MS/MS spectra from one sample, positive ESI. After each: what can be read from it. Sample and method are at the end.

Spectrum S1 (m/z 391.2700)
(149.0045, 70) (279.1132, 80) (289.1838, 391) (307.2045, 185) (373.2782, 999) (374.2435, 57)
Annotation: Composition C21H35N4O3+; not identified further. A better scan would help confirm this. Some main peaks are unassigned, so the spectrum may be mixed. Observed at 388 s.

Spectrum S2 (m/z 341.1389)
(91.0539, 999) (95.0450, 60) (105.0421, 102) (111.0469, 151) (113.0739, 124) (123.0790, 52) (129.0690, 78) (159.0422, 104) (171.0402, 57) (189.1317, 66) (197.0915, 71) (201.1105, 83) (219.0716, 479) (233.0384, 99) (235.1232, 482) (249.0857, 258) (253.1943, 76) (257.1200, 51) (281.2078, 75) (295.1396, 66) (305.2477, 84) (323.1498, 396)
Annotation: Ion C20H21O5+, likely [M+H]+ of C20H20O5; structure open. Some main peaks are unassigned, so the spectrum may be mixed. Observed at 389 s.

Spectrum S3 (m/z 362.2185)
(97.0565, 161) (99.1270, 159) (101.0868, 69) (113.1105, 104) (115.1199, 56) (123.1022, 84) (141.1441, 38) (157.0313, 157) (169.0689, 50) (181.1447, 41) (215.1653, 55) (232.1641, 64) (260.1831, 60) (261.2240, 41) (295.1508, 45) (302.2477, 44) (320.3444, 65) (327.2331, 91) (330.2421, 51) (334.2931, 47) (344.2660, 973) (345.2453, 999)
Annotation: Composition C17H32NO7+; not identified further. A better scan would help confirm this. Some main peaks are unassigned, so the spectrum may be mixed. Observed at 401 s.

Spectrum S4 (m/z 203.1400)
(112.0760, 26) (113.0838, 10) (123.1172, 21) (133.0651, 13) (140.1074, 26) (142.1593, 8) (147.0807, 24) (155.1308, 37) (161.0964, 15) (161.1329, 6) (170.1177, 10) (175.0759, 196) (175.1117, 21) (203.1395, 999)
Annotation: Mass differences fit C3H9NO2 to 112.0760. Small ions: 140.1074 C8H14NO+, 123.1172 C9H15+, 112.0760 C6H10NO+. No confident formula. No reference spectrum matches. Observed at 412 s.

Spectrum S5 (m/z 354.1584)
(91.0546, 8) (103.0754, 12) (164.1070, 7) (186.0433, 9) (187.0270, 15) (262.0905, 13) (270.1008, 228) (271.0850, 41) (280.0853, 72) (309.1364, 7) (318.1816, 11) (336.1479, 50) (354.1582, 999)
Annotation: Best ion formula, uncertain: C17H25ClN3O3+. Observed at 415 s.
Peak assignments: 103.0754 C5H11O2+; 186.0433 C7H9ClN3O+; 187.0270 C7H8ClN2O2+; 270.1008 C12H17ClN3O2+ (loss of C5H8O); 271.0850 C12H16ClN2O3+ (loss of C5H9N); 280.0853 C13H15ClN3O2+ (loss of C4H10O); 318.1816 C17H24N3O3+ (loss of HCl); 336.1479 C17H23ClN3O2+ (loss of H2O); 354.1582 C17H25ClN3O3+ (precursor)

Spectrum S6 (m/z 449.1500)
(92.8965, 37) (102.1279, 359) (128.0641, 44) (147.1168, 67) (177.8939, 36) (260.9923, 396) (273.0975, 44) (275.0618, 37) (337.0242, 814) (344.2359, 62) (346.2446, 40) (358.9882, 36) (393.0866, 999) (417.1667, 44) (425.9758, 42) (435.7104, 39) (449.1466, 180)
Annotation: Mass differences fit C4H8 to 393.0866. Small ions: 147.1168 C11H15+, 102.1279 C6H16N+. Formula candidates: C20H25N4O6S+ (67% of fragment height). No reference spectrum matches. Observed at 421 s.

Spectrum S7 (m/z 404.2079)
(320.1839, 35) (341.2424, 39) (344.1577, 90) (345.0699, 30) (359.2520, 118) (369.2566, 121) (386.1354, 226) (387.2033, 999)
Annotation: Best ion formula, uncertain: C22H30NO6+. Observed at 441 s.
Peak assignments: 387.2033 C22H29NO5+•

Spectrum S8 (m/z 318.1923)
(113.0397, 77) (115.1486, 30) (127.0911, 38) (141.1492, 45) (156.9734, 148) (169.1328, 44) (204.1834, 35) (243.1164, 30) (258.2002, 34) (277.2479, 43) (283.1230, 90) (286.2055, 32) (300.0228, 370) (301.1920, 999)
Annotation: Best ion formula, uncertain: C15H28NO6+. This spectrum alone may not be enough to confirm it. Some main peaks are unassigned, so the spectrum may be mixed. Observed at 444 s.

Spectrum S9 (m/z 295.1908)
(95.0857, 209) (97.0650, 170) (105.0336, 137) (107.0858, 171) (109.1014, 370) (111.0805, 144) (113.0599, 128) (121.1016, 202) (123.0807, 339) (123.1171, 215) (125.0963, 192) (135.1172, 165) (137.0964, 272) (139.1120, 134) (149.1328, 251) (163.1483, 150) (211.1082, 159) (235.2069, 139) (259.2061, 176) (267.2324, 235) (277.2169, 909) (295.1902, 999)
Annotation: Composition C17H27O4+; not identified further. Observed at 448 s.
Peak assignments: 95.0857 C7H11+; 97.0650 C6H9O+; 105.0336 C7H5O+; 107.0858 C8H11+; 109.1014 C8H13+; 111.0805 C7H11O+; 113.0599 C6H9O2+; 121.1016 C9H13+; 123.0807 C8H11O+; 123.1171 C9H15+; 125.0963 C8H13O+; 135.1172 C10H15+; 137.0964 C9H13O+; 139.1120 C9H15O+; 149.1328 C11H17+; 163.1483 C12H19+; 295.1902 C17H27O4+ (precursor)

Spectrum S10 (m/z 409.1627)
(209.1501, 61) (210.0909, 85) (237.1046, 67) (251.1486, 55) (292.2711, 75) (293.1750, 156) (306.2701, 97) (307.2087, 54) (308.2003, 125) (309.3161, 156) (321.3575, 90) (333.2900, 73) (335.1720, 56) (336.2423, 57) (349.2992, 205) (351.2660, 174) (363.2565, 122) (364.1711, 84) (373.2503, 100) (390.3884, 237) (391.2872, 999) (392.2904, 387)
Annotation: Best ion formula, uncertain: C22H26NaO6+. Observed at 461 s.

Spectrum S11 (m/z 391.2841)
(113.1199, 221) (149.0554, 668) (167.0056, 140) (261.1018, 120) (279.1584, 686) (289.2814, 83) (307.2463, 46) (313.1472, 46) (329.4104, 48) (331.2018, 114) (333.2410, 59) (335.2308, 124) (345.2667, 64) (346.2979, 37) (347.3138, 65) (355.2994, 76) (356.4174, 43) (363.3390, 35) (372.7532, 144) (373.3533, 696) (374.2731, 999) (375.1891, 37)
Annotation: Best ion formula, uncertain: C24H39O4+. A better scan would help confirm this. Some main peaks are unassigned, so the spectrum may be mixed. Observed at 464 s.

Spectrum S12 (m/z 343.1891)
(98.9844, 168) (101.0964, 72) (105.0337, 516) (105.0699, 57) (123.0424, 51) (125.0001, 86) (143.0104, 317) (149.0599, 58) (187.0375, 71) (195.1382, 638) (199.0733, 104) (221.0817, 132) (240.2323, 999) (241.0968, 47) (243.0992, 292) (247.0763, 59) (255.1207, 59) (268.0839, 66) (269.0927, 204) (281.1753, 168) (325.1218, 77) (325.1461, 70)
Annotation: Small ions: 105.0699 C8H9+, 101.0964 C6H13O+. No confident formula. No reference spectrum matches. Observed at 464 s.

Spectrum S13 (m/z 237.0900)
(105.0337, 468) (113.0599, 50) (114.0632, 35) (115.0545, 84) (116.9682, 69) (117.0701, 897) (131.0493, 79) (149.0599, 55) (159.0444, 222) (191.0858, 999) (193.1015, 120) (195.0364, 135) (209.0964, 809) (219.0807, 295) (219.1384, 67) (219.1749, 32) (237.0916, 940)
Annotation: Best ion formula, uncertain: C16H13O2+. Observed at 466 s.
Peak assignments: 105.0337 C7H5O+; 115.0545 C9H7+; 117.0701 C9H9+; 131.0493 C9H7O+; 149.0599 C9H9O2+ (loss of C7H4); 159.0444 C10H7O2+ (loss of C6H6); 191.0858 C15H11+ (loss of CH2O2); 193.1015 C15H13+ (loss of CO2); 209.0964 C15H13O+ (loss of CO); 219.0807 C16H11O+ (loss of H2O); 237.0916 C16H13O2+ (precursor)

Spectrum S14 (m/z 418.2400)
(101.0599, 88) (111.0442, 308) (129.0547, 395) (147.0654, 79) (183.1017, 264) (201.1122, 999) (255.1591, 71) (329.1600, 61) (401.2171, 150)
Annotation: Formula candidates: C18H37NNaO8+ (94% of fragment height). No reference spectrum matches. Observed at 475 s.

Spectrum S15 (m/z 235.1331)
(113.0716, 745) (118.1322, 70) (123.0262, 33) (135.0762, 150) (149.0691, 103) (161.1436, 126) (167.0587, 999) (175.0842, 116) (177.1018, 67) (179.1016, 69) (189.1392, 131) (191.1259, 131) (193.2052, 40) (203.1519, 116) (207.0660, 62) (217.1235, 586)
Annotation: Composition C14H19O3+; not identified further. A better scan would help confirm this. Some main peaks are unassigned, so the spectrum may be mixed. Observed at 485 s.

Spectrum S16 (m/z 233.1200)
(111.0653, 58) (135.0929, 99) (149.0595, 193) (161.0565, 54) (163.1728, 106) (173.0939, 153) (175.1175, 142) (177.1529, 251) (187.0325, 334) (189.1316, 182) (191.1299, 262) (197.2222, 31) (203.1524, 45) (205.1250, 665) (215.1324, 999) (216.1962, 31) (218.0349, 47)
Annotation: Mass differences fit CO to 205.1250, CO2 to 189.1316. No confident formula. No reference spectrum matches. Observed at 487 s.

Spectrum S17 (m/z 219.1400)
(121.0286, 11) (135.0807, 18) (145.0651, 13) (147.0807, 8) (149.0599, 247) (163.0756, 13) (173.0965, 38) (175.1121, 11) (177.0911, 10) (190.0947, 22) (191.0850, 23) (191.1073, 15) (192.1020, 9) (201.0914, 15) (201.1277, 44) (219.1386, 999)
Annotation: Ion C14H19O2+, likely [M+H]+ of C14H18O2; structure open. Observed at 487 s.
Peak assignments: 121.0286 C7H5O2+ (loss of C7H14); 135.0807 C9H11O+ (loss of C5H8O); 145.0651 C10H9O+ (loss of C4H10O); 149.0599 C9H9O2+ (loss of C5H10); 163.0756 C10H11O2+ (loss of C4H8); 173.0965 C12H13O+ (loss of C2H6O); 175.1121 C12H15O+ (loss of C2H4O); 191.1073 C12H15O2+ (loss of C2H4); 201.1277 C14H17O+ (loss of H2O); 219.1386 C14H19O2+ (precursor)

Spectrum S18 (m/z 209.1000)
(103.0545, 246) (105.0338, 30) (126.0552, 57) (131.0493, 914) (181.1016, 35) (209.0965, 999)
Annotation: Formula candidates: C12H17OS+ (56% of fragment height). Assuming C12H17OS+: assigned ions: 131.0493 C9H7O+, 103.0545 C8H7+. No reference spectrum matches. Observed at 488 s.

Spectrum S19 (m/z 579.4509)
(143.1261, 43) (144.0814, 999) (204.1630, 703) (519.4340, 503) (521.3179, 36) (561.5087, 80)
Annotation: Small ions: 144.0814 C10H10N+. Formula candidates: C37H59N2O3+ (64% of fragment height). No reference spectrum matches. Observed at 524 s.

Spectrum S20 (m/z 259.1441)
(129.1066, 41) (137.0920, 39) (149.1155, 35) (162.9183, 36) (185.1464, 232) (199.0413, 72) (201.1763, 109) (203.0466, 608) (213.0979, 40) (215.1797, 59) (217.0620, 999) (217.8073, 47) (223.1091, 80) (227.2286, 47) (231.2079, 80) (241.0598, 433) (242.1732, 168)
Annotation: Composition C15H19N2O2+; not identified further. A better scan would help confirm this. Some main peaks are unassigned, so the spectrum may be mixed. Observed at 550 s.

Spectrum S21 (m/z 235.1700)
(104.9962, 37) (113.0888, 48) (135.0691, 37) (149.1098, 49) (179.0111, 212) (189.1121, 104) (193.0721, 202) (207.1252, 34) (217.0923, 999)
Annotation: Composition C15H23O2+; not identified further. A better scan would help confirm this. Some main peaks are unassigned, so the spectrum may be mixed. Observed at 554 s.

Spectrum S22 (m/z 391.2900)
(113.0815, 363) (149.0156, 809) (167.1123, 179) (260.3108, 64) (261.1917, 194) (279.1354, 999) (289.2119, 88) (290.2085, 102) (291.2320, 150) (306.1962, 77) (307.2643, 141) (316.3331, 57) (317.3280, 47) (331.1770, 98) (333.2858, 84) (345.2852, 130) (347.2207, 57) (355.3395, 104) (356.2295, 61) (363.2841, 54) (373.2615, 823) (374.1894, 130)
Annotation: Mass differences fit CH2O2 to 345.2852. Small ions: 113.0815 C4H9N4+. No confident formula. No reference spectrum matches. Observed at 556 s.

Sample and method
Sample origin: Homo sapiens
Instrument: LTQ Orbitrap Velos
Treatment: mock infection
Method: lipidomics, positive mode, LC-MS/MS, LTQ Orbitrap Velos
Extract: MPLEx chloroform/methanol, lipid phase
Material: primary human airway epithelial cells
Time: 0 h
Title: Primary human airway epithelial cells lipidome response to an icMERS coronavirus
Keywords: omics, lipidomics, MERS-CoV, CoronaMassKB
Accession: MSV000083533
